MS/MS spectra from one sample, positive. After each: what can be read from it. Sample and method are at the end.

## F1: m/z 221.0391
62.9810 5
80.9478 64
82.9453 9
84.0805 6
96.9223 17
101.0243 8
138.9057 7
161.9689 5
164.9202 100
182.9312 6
Likely inorganic or metal-containing ion. (p = 0.65). It comes off at 70 s.

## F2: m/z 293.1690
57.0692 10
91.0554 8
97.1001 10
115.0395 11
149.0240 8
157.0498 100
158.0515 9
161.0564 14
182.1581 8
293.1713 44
Fragments with one fitting formula: 97.1001 C7H13+, 57.0692 C4H9+. It comes off at 423 s.

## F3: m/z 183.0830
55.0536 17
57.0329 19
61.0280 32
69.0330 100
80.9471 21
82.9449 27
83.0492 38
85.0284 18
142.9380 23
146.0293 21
Fragments with one fitting formula: 83.0492 C5H7O+, 57.0329 C3H5O+, 55.0536 C4H7+. It comes off at 73 s.

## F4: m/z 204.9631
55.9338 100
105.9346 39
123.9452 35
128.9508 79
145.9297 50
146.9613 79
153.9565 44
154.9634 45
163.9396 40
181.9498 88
Likely inorganic or metal-containing ion. (p = 0.80). It comes off at 171 s.

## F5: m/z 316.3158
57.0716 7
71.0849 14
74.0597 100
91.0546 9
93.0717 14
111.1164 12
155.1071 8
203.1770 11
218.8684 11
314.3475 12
Fragments with one fitting formula: 111.1164 C8H15+, 91.0546 C7H7+, 74.0597 C3H8NO+, 71.0849 C5H11+. It comes off at 508 s.

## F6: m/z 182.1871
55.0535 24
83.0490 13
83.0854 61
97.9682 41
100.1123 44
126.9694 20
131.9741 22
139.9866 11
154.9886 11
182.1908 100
Ion formula C12H24N+; adduct and structure open. It comes off at 330 s.

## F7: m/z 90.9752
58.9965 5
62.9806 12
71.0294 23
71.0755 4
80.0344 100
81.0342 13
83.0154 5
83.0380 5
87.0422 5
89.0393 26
Precursor loses CO to 62.9806. It comes off at 48 s.

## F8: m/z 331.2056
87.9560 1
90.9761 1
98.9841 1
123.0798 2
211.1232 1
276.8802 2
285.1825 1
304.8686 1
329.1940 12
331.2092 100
Unassigned. It comes off at 379 s.

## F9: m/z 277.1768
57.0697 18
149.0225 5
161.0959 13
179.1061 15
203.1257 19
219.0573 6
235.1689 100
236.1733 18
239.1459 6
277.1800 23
Tentative formulas, best first: C17H25O3+, score 0.28. Precursor loses C2H2O to 235.1689. Fragments with one fitting formula: 57.0697 C4H9+. It comes off at 482 s.

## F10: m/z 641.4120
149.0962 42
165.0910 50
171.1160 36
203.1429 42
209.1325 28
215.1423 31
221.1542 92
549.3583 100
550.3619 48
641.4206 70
Tentative formulas, best first: C42H57O5+, score 0.09. Fragments with one fitting formula: 171.1160 C13H15+, 149.0962 C10H13O+. It comes off at 527 s.

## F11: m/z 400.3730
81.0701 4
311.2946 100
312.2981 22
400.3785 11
Tentatively 2-hydroxyethyl-dimethyl-(2-octadecanoyloxyethyl)azanium, CCCCCCCCCCCCCCCCCC(=O)OCC[N+](C)(C)CCO or a related isomer (C24H50NO3, [M]+). (p = 0.58). It comes off at 537 s.
Structure candidates for C24H50NO3 [M]+, most likely first: 2-hydroxyethyl-dimethyl-(2-octadecanoyloxyethyl)azanium, CCCCCCCCCCCCCCCCCC(=O)OCC[N+](C)(C)CCO: 58% | something else: 42%
Fragment ions: 311.2946 C20H39O2+ | 400.3785 C24H50NO3+ (precursor)

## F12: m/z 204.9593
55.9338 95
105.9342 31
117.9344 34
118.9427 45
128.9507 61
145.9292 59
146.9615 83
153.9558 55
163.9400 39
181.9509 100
Likely inorganic or metal-containing ion. (p = 0.80). It comes off at 7 s.

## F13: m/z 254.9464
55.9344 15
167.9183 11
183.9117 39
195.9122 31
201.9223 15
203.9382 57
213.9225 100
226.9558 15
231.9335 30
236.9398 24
Likely inorganic or metal-containing ion. (p = 0.80). It comes off at 4 s.

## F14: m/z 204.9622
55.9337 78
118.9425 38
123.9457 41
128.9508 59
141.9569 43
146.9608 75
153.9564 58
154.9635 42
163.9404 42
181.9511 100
Likely inorganic or metal-containing ion. (p = 0.80). It comes off at 221 s.

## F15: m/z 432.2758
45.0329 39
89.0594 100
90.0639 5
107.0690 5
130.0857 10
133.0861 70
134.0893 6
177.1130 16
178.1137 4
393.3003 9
[M+NH4]+ of C18H38O10, probably Nonaethylene glycol, OCCOCCOCCOCCOCCOCCOCCOCCOCCO. Likely class: Organooxygen compounds. (p = 0.79). It comes off at 327 s.
Structure candidates for C18H38O10 [M+NH4]+, most likely first: Nonaethylene glycol, OCCOCCOCCOCCOCCOCCOCCOCCOCCO: 79% | something else: 21%
Fragment ions: 45.0329 C2H5O+ | 89.0594 C4H9O2+ (*CCOCCO) | 133.0861 C6H13O3+ (*CCOCCOCCO) | 177.1130 C8H17O4+ (*CCOCCOCCOCCO)

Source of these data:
Organism or sample type: Taonia atomaria
Acquired on: LCMS q-Tof
Preparation in this study: Fronds dipped 5 s in methanol; UHPLC (Kinetex phenylhexyl) with Bruker QToF Impact II, positive ESI; XCMS processing.
Extract: methanol, 5 s dip
Material: algal surface extract
Title: Taonia atomaria surface metabolome 2017 monitoring
Accession: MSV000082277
